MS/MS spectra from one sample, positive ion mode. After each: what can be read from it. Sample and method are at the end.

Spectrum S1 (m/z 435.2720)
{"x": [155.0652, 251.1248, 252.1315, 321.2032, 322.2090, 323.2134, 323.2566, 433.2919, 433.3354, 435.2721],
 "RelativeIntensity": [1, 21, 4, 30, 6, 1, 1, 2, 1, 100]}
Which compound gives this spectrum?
Tentative composition C23H40NaO6+. Estimated probability 0.50. It comes off at 255 s.
Peak assignments: 251.1248 = C12H20NaO4+ | 321.2032 = C17H30NaO4+ | 435.2721 = precursor

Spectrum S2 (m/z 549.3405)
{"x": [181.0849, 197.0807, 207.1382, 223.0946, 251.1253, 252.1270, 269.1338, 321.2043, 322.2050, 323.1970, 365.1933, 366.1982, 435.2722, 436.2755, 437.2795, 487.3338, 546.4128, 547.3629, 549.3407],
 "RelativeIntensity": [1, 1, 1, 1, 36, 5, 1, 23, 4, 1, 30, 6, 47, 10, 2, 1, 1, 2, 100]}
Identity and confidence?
C29H50NaO8+; most likely C29H50O8 as [M+Na]+. No structure assigned. Estimated probability 0.70. It comes off at 296 s.
Peak assignments: 251.1253 = C12H20NaO4+ | 321.2043 = C19H29O4+ | 365.1933 = C18H30NaO6+ | 435.2722 = C25H39O6+ | 549.3407 = precursor

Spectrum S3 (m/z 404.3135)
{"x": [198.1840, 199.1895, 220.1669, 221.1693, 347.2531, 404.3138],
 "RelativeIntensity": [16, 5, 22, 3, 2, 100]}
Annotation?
Tentative composition C23H43NNaO3+. Another ion of the same compound would help confirm this. Estimated probability 0.50. It comes off at 299 s.
Peak assignments: 198.1840 = C12H24NO+ | 220.1669 = C12H23NNaO+ | 404.3138 = precursor

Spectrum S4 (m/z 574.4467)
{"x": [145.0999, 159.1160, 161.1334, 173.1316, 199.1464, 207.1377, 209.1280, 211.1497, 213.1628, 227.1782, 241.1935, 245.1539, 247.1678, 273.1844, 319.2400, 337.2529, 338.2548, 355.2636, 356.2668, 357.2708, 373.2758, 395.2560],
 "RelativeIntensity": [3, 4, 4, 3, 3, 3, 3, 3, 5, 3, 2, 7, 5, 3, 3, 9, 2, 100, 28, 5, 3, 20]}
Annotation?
Tentative composition C35H60NO5+. It comes off at 318 s.

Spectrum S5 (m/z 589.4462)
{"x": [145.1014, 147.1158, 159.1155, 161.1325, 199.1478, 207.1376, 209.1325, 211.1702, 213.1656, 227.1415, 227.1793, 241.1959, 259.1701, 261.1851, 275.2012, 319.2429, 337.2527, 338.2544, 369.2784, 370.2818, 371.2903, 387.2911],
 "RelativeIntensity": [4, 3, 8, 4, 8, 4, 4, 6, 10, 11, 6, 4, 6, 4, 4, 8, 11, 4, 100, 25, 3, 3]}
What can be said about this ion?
C36H61O6+; most likely C36H60O6 as [M+H]+. No structure assigned. Estimated probability 0.77. It comes off at 324 s.
Peak assignments: 145.1014 = C11H13+ | 159.1155 = C12H15+ | 199.1478 = C15H19+ | 207.1376 = C13H19O2+ | 227.1415 = C16H19O+ | 227.1793 = C17H23+ | 261.1851 = C17H25O2+ | 369.2784 = C25H37O2+

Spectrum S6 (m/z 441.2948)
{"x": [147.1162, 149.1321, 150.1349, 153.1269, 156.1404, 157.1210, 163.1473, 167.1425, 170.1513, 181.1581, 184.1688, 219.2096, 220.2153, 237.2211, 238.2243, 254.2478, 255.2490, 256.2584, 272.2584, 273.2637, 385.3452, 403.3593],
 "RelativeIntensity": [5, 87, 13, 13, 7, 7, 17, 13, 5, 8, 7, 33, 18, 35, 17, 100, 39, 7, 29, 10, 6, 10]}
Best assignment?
Small ions: 167.1425 C11H19O+, 163.1473 C12H19+, 153.1269 C10H17O+, 149.1321 C11H17+, 147.1162 C11H15+. No formula scored well. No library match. It comes off at 342 s.

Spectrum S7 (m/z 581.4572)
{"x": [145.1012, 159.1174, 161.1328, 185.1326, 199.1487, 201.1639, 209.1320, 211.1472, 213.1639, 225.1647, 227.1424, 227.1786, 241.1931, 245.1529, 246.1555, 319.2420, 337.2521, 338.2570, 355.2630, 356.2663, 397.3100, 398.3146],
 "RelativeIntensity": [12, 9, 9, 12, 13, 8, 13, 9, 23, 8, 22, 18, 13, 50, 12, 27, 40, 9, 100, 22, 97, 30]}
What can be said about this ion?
Likely CCCCC=CCCCCCCCC(=O)OC1CCC2(C)C(C1)CC(O)C1C2CC(O)C2(C)C(C(C)CCC(=O)O)CCC12 or a close isomer (C38H64O6, [M+H-2H2O]+). Estimated probability 0.75. It comes off at 349 s.
Peak assignments: 145.1012 = C11H13+ | 159.1174 = C12H15+ | 161.1328 = C12H17+ | 185.1326 = C14H17+ | 201.1639 = C15H21+ | 209.1320 = C16H17+ | 211.1472 = C16H19+ | 213.1639 = C16H21+ | 227.1424 = C16H19O+ | 227.1786 = C17H23+ | 245.1529 = C16H21O2+ | 319.2420 = C24H31+ | 337.2521 = C24H33O+ | 355.2630 = C24H35O2+ | 397.3100 = C27H41O2+
Possible structures for C38H64O6 [M+H-2H2O]+ (probability): CCCCC=CCCCCCCCC(=O)OC1CCC2(C)C(C1)CC(O)C1C2CC(O)C2(C)C(C(C)CCC(=O)O)CCC12: 33% | none of these: 67%

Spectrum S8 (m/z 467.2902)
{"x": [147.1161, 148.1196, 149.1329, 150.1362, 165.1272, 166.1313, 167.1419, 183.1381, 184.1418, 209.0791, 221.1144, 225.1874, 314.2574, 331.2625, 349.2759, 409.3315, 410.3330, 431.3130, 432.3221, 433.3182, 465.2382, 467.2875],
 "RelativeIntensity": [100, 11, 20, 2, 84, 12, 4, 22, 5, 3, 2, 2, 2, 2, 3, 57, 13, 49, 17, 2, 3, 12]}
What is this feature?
Precursor loses HCl to 431.3130. Small ions: 165.1272 C11H17O+, 147.1161 C11H15+. No formula scored well. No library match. It comes off at 354 s.

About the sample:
MS platform: maXis
Sample metadata: run type: standard; material: synthetic acyl ester mixture with fatty acid C11:1; method: LC-MS/MS, maXis Q-ToF, positive mode
Study: Synthetic mixtures of acyl esters
Keywords: acyl esters, lipid
